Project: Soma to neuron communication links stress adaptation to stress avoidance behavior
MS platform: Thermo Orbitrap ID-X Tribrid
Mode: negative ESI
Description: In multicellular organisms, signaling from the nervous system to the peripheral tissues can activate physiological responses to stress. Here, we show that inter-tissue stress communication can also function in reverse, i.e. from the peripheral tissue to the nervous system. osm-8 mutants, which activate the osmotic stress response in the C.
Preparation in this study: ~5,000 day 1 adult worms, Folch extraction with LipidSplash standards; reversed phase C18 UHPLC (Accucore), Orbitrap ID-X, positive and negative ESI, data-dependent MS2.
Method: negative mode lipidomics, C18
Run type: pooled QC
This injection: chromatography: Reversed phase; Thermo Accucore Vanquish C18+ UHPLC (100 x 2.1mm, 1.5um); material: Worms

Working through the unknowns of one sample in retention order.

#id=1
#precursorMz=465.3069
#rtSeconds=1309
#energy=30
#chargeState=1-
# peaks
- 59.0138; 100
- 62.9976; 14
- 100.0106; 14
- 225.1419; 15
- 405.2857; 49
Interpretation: Precursor loses C2H4O2 to 405.2857. Tentative formulas, best first: C23H45O9- (60% of fragment height).

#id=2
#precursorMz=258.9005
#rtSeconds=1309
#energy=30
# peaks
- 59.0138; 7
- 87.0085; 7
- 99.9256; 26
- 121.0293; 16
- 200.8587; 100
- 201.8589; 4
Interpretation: Likely inorganic or metal-containing ion.

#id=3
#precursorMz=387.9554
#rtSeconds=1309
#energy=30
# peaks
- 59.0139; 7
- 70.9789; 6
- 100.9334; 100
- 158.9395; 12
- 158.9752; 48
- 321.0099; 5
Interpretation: Likely inorganic or metal-containing ion.

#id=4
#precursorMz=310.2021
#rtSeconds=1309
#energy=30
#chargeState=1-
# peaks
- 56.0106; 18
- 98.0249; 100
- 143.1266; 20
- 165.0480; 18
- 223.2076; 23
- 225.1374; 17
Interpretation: Best ion formula, uncertain: C17H28NO4-. A better scan would help confirm this.
Assigned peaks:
98.0249 C4H4NO2-
223.2076 C15H27O-
225.1374 C12H19NO3-•

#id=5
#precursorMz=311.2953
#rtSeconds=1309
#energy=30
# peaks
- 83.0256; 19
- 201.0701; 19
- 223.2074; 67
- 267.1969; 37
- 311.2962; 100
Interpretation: Best ion formula, uncertain: C20H39O2-. The spectrum may be mixed.

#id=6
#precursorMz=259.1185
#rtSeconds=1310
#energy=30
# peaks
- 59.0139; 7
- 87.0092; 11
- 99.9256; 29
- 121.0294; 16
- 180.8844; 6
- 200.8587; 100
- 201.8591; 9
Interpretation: Likely inorganic or metal-containing ion. The spectrum may be mixed.

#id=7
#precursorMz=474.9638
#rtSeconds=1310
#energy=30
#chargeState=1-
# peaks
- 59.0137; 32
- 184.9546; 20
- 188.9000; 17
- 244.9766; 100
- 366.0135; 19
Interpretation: Likely inorganic or metal-containing ion.

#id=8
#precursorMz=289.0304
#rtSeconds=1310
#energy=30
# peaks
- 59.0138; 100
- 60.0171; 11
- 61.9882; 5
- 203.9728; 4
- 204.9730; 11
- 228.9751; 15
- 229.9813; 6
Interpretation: Tentative formulas, best first: C9H9N2O9- (43% of fragment height). The spectrum may be mixed.

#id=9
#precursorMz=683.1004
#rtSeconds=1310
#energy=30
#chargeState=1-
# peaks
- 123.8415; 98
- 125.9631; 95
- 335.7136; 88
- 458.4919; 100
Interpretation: Likely inorganic or metal-containing ion.

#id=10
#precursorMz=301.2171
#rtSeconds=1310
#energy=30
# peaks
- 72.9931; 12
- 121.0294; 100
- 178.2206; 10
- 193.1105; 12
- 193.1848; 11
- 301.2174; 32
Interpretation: Best ion formula, uncertain: C20H29O2-. The spectrum may be mixed.
Assigned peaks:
121.0294 C7H5O2-
301.2174 C20H29O2- precursor

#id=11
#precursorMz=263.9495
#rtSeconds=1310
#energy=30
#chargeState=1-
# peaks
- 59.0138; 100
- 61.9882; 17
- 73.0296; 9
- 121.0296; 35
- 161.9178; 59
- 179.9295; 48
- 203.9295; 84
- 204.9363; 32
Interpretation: Likely inorganic or metal-containing ion. A better scan would help confirm this.

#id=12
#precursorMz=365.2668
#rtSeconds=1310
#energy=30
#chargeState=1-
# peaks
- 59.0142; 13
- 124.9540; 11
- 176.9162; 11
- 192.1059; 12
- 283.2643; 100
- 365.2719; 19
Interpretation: Best ion formula, uncertain: C20H38NaO4-. This ion alone may not settle the call.
Assigned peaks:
59.0142 C2H3O2-
283.2643 C18H35O2-

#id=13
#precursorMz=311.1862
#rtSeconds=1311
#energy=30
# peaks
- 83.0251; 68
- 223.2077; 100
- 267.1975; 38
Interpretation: Best ion formula, uncertain: C17H27O5-. The spectrum may be mixed.

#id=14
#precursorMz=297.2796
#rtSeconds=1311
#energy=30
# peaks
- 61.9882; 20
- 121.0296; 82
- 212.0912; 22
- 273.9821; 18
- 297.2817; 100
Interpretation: Best ion formula, uncertain: C19H37O2-. The spectrum may be mixed.

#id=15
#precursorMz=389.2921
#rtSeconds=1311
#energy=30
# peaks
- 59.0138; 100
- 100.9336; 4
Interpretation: Tentative formulas, best first: C22H37N4O2- (64% of fragment height). The spectrum may be mixed.

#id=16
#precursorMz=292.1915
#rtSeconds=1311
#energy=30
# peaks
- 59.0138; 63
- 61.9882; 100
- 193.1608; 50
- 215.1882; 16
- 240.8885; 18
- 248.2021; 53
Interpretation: Best ion formula, uncertain: C17H26NO3-. This ion alone may not settle the call. The spectrum may be mixed.
Assigned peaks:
59.0138 C2H3O2-
248.2021 C16H26NO-

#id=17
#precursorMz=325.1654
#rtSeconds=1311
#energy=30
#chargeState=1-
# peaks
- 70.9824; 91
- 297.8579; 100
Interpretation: Best ion formula, uncertain: C17H25O6-. A better scan would help confirm this. The spectrum may be mixed.

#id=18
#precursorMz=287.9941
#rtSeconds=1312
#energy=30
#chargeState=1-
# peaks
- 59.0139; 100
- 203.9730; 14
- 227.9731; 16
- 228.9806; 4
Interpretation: Precursor loses C2H4O2 to 227.9731. Tentative formulas, best first: C8H8N3O5P2- (100% of fragment height). The first would be C8H9N3O5P2 as [M-H]-. Assuming C8H8N3O5P2-: assigned ions: 227.9731 C6H4N3O3P2-, 203.9730 C4H4N3O3P2-, 59.0139 C2H3O2-.

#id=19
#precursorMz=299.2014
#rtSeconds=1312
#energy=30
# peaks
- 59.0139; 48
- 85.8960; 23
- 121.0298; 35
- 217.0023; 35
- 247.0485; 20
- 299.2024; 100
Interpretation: Likely formula C20H28O2 ([M-H]-, ion C20H27O2-). A better scan would help confirm this. The spectrum may be mixed.
Assigned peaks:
59.0139 C2H3O2-
121.0298 C7H5O2-
299.2024 C20H27O2- precursor

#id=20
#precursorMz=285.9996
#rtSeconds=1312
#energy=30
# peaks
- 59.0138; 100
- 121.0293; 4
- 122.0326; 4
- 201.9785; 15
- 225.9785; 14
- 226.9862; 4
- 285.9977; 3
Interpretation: Precursor loses C2H4O2 to 225.9785. Tentative formulas, best first: C6H10ClN3O6P- (89% of fragment height); C7H10Cl2N3O5- (82% of fragment height); C5H10N3O7P2- (89% of fragment height).

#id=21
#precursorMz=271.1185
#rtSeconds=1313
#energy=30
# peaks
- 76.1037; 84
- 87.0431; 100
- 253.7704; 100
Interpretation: Best ion formula, uncertain: C13H19O6-. A better scan would help confirm this. Some main peaks are unassigned, so the spectrum may be mixed. The spectrum may be mixed.

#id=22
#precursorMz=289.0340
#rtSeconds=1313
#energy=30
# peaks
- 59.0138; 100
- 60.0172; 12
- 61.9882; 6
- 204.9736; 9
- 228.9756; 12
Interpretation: Unassigned. The spectrum may be mixed.

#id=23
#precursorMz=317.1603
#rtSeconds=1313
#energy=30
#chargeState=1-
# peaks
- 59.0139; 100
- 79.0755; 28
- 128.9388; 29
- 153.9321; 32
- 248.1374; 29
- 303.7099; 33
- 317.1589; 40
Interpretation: Best ion formula, uncertain: C15H25O7-. A better scan would help confirm this. The spectrum may be mixed.

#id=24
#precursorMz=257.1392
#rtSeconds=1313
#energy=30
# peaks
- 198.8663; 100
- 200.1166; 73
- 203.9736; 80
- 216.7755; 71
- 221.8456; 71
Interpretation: Best ion formula, uncertain: C13H21O5-. This ion alone may not settle the call. The spectrum may be mixed.

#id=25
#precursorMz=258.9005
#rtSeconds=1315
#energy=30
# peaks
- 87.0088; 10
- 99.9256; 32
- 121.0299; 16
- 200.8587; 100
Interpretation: Likely inorganic or metal-containing ion.

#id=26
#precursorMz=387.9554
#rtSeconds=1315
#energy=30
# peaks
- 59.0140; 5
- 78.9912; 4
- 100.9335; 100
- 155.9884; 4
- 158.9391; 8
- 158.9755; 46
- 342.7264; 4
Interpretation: Likely inorganic or metal-containing ion.

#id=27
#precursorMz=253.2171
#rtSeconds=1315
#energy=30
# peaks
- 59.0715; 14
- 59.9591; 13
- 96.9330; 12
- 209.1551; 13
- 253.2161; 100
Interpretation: Best ion formula, uncertain: C16H29O2-. A better scan would help confirm this.

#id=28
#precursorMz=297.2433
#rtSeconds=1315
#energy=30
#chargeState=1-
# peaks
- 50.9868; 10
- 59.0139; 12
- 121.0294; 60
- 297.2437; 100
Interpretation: The ion is C18H33O3-. The spectrum may be mixed.

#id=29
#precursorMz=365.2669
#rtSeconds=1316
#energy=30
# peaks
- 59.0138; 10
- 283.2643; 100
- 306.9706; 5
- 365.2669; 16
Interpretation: Best ion formula, uncertain: C20H38NaO4-. This ion alone may not settle the call.
Assigned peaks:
59.0138 C2H3O2-
283.2643 C18H35O2-
365.2669 C20H38NaO4- precursor
